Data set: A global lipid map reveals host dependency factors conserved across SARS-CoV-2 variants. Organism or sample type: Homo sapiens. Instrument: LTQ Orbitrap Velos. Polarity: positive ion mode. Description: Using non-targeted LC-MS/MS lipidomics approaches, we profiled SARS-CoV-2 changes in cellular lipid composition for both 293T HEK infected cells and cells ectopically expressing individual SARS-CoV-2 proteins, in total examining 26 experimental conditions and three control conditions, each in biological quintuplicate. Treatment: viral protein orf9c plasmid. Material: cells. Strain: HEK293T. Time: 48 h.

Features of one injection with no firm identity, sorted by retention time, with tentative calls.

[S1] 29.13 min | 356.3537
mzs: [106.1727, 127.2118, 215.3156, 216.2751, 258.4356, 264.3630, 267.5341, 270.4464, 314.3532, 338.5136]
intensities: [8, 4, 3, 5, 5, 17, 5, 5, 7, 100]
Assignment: The ion is C22H46NO2+. Much of the strong signal is not assigned to this ion.

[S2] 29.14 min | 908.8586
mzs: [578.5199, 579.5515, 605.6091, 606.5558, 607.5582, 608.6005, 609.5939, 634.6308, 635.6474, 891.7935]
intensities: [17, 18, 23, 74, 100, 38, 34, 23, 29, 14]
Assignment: The ion is C57H112NO6+. What was isolated is the M+2 isotope of that ion.

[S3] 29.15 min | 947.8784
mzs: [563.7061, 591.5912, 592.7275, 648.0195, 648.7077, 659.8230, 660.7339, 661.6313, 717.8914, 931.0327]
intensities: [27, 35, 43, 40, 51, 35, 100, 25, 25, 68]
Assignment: Best ion formula, uncertain: C59H115N2O6+. Another ion of the same compound would help confirm this.

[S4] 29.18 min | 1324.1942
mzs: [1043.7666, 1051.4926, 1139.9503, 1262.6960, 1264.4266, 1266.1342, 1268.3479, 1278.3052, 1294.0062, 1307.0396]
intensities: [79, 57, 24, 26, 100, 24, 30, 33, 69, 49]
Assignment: Best ion formula, uncertain: C90H156NaO4+. Another ion of the same compound would help confirm this.

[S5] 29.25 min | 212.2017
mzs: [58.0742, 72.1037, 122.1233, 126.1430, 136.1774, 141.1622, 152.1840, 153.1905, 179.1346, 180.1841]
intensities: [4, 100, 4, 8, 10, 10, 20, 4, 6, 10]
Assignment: Best ion formula, uncertain: C13H26NO+. Much of the strong signal is not assigned to this ion.

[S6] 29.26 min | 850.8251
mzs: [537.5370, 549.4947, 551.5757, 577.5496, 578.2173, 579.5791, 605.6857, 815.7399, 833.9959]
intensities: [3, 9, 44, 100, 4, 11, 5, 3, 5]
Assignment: Best ion formula, uncertain: C54H108NO5+. A better scan would help confirm this. Much of the strong signal is not assigned to this ion.

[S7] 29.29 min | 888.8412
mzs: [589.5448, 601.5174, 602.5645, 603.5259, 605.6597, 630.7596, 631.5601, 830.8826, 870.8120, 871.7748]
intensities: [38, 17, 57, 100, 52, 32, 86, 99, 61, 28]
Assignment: Best ion formula, uncertain: C57H110NO5+.

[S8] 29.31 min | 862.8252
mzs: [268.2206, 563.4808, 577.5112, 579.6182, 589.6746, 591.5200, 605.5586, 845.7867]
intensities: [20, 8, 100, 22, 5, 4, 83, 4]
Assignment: The ion is C55H108NO5+.
